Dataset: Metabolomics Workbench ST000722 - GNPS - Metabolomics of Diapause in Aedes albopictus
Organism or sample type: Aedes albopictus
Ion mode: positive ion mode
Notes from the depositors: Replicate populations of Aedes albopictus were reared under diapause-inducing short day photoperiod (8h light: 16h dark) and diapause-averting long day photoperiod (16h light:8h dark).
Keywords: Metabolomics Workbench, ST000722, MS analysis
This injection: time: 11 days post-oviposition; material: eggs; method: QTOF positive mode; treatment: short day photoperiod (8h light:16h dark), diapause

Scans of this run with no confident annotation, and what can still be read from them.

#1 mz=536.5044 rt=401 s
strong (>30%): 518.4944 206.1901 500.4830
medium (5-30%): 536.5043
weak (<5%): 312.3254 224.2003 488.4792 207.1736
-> Likely the lipid Cer 34:2;O2 (C34H65NO3, [M+H]+).
Peak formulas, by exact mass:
- 536.5043: precursor
- 518.4944: C34H64NO2+ (H2O lost)
- 500.4830: C34H62NO+ (2 H2O lost)
- 206.1901: C14H24N+

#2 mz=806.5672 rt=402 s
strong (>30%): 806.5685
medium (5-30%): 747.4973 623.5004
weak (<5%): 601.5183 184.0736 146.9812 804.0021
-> Composition C44H82NNaO8P+; not identified further. Class: Glycerophospholipids.
Peak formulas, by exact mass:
- 806.5685: precursor
- 146.9812: C2H5NaO4P+

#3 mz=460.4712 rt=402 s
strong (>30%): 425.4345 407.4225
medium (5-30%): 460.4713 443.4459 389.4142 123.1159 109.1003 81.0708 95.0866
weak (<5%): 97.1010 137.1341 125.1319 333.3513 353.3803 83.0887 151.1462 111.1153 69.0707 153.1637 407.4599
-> C28H62NO3+; most likely C28H58O3 as [M+NH4]+. No structure assigned. Class: Fatty Acyls.
Chance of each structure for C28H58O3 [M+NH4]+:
- OCCCCCCCCCCCCCCCCCCCCCCCCCCC(O)CO (in silico) (0.09)
- octacosane-1,3,27-triol, CC(O)CCCCCCCCCCCCCCCCCCCCCCCC(O)CCO (0.09)
- something else (0.82)
Peak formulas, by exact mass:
- 460.4713: precursor
- 443.4459: C28H59O3+ (NH3 lost)
- 425.4345: C28H57O2+ (H2O + NH3 lost)
- 407.4225: C28H55O+ (2 H2O + NH3 lost)
- 389.4142: C28H53+ (H9NO3 lost)
- 123.1159: C9H15+
- 109.1003: C8H13+
- 97.1010: C7H13+

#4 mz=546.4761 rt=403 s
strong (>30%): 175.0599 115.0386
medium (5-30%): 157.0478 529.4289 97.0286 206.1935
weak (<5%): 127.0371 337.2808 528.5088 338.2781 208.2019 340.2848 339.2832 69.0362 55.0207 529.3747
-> Fragments with one fitting formula: 115.0386 C5H7O3+, 97.0286 C5H5O2+.

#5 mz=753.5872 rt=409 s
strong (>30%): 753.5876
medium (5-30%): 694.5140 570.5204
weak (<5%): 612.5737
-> Likely the lipid SM 36:1;O2 (C41H83N2O6P, [M+Na]+).
Peak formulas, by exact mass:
- 753.5876: precursor
- 694.5140: C38H74NNaO6P+ (C3H9N lost)

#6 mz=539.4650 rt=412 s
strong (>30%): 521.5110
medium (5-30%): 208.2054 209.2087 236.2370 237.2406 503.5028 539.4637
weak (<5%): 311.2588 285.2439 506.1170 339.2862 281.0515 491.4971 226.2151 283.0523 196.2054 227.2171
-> Ion formula probably C33H63O5+. Another ion of the same compound would help confirm this. Much of the strong signal is not assigned to this ion.

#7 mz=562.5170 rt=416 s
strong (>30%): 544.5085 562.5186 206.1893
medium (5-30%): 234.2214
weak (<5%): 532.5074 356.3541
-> A weak lead: Cer 36:3;O2, C36H67NO3, [M+H]+.
Peak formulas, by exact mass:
- 562.5186: precursor
- 544.5085: C36H66NO2+ (H2O lost)
- 532.5074: C35H66NO2+ (CH2O lost)
- 234.2214: C16H28N+
- 206.1893: C14H24N+

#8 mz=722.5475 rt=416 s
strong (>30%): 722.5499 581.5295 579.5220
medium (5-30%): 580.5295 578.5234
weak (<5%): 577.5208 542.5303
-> Precursor loses C2H8NO4P to 581.5295. Tentative formulas, best first: C42H77NO6P+ (score 0.48, explains 96%).

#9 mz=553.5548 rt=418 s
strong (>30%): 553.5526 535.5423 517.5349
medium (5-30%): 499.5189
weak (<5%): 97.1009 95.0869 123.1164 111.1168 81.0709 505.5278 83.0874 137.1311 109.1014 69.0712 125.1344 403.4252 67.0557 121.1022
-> C36H73O3+; most likely C36H72O3 as [M+H]+. No structure assigned.
Peak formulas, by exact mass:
- 553.5526: precursor
- 535.5423: C36H71O2+ (H2O lost)
- 517.5349: C36H69O+ (2 H2O lost)
- 123.1164: C9H15+
- 97.1009: C7H13+

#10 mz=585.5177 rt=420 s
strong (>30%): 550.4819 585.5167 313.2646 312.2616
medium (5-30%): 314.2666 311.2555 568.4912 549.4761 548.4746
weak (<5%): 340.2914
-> Precursor loses NH3 to 568.4912, H2O + NH3 to 550.4819.

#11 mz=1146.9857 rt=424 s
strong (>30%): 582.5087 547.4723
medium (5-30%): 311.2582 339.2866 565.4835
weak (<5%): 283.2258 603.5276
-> Composition C70H132NO10+; not identified further. Another ion of the same compound would help confirm this. Much of the strong signal is not assigned to this ion.

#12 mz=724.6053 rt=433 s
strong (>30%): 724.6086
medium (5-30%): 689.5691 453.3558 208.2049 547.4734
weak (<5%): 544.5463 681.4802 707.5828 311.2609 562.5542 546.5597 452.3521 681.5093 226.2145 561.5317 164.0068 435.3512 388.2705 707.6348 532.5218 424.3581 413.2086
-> Precursor loses H2O + NH3 to 689.5691, C6H10O5 to 562.5542.

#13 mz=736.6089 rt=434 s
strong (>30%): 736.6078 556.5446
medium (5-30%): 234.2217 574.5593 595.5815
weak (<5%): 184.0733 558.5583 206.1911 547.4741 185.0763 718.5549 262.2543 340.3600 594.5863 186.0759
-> Likely the lipid HexCer 38:2;O2 (C44H83NO8, [M+H-H2O]+).
Peak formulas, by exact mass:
- 736.6078: precursor
- 595.5815: C42H75O+
- 558.5583: C38H72NO+
- 556.5446: C38H70NO+
- 234.2217: C16H28N+
- 206.1911: C14H24N+
- 184.0733: C9H12O4+•

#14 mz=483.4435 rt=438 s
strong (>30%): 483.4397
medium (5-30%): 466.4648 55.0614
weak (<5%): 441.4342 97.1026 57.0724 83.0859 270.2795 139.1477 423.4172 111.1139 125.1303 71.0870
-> Precursor loses C2H2O to 441.4342. Fragments with one fitting formula: 139.1477 C10H19+, 83.0859 C6H11+.

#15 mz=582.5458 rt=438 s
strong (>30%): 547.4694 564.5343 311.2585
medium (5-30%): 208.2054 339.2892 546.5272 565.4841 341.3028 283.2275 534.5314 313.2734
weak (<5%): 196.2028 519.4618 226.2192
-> Composition C36H72NO4+; not identified further.
Peak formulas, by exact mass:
- 564.5343: C36H70NO3+ (H2O lost)
- 341.3028: C21H41O3+
- 339.2892: C21H39O3+
- 313.2734: C19H37O3+
- 311.2585: C19H35O3+
- 283.2275: C17H31O3+
- 208.2054: C14H26N+

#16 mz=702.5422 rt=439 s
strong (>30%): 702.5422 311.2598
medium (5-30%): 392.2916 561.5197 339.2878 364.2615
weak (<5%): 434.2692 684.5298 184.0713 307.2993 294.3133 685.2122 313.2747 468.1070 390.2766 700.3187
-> A weak lead: PE O-34:2, C39H76NO7P, [M+H]+.
Peak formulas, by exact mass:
- 702.5422: precursor
- 684.5298: C39H75NO6P+ (H2O lost)
- 392.2916: C20H43NO4P+
- 339.2878: C21H39O3+
- 311.2598: C22H33N+•
- 307.2993: C21H39O+
